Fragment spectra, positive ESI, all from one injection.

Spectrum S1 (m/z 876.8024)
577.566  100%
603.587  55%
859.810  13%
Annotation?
Best ion formula, uncertain: C55H106NO6+. A better scan would help confirm this. Observed at 1680 s.

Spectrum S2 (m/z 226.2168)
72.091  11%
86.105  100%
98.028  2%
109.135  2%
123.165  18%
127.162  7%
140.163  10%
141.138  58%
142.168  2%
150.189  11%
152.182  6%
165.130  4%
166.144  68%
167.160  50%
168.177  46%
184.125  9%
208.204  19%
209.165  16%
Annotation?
Best ion formula, uncertain: C14H28NO+. A better scan would help confirm this. Much of the strong signal is not assigned to this ion. Observed at 1643 s.

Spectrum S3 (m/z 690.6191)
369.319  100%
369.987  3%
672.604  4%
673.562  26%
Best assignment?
Best ion formula, uncertain: C47H80NO2+. A better scan would help confirm this. Much of the strong signal is not assigned to this ion. Observed at 1679 s.

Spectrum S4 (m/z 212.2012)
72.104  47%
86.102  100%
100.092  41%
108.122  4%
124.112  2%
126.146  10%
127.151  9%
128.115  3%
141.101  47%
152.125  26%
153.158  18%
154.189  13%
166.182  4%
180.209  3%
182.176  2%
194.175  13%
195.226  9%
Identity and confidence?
Best ion formula, uncertain: C13H26NO+. A better scan would help confirm this. Much of the strong signal is not assigned to this ion. Observed at 1672 s.

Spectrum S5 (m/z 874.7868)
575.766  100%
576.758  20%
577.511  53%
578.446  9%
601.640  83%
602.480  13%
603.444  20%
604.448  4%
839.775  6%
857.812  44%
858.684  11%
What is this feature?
Best ion formula, uncertain: C55H104NO6+. Observed at 1653 s.

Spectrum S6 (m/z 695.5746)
109.101  2%
135.117  3%
147.117  4% <C11H15+>
149.133  2%
161.133  4% <C12H17+>
175.148  2%
327.231  100% <C20H32NaO2+>
328.234  7%
369.353  10% <C27H45+>
695.576  62% <precursor>
Annotation?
Probably CE 20:4, C47H76O2, as [M+Na]+. (p = 0.80). Observed at 1680 s.

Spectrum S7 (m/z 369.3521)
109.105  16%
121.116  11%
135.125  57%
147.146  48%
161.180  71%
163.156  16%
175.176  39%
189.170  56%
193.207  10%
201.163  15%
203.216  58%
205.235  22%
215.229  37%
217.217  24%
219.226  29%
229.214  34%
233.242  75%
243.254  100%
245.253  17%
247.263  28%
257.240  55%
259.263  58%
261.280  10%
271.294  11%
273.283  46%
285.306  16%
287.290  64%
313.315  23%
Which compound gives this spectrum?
Best ion formula, uncertain: C27H45+. A better scan would help confirm this. Much of the strong signal is not assigned to this ion. Observed at 1652 s.

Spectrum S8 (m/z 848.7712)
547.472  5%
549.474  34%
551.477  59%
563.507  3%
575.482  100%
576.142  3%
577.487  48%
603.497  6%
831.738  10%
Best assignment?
Ion formula C53H102NO6+; adduct and structure open. A better scan would help confirm this. Much of the strong signal is not assigned to this ion. Observed at 1662 s.

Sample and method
Instrument: LTQ Velos ETD
This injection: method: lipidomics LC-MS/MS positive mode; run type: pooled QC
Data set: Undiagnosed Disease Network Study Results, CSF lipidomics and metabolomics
